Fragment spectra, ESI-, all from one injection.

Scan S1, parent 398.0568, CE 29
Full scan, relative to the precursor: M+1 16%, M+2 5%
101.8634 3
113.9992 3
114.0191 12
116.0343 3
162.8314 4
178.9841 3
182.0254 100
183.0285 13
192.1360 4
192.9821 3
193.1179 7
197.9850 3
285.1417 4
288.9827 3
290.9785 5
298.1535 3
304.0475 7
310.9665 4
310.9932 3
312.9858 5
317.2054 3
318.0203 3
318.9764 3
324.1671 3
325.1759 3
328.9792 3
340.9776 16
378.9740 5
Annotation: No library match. Formula: undetermined. Eluted at 7.3 min.

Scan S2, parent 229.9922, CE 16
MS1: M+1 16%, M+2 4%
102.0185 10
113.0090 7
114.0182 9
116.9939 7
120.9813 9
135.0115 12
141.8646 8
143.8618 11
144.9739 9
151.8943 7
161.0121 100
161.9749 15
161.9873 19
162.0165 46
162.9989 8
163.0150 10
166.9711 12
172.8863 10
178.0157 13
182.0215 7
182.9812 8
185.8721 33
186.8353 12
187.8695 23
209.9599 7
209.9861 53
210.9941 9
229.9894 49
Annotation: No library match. Formula: undetermined. Losses from the precursor: HF to 209.9861. Eluted at 7.6 min.

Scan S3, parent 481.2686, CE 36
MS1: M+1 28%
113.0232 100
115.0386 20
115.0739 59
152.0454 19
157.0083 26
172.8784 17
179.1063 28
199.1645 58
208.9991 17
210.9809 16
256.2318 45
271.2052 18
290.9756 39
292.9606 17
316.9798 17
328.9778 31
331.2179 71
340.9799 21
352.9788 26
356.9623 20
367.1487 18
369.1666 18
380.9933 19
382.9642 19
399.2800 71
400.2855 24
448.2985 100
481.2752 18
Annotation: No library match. Formula: undetermined. Eluted at 7.4 min.

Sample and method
Sample origin: Homo sapiens
Mass spectrometer: Agilent 6550 QTOF
Preparation in this study: Chloroform-methanol (2:1) extraction split into aqueous and organic fractions, reconstituted in methanol-water with reserpine internal standard; HILIC and RPLC on Agilent 6550 Q-TOF, positive and negative ionization.
Material: follicular fluid
Method: RPLC negative mode
Clinical group: unexplained infertility
Sample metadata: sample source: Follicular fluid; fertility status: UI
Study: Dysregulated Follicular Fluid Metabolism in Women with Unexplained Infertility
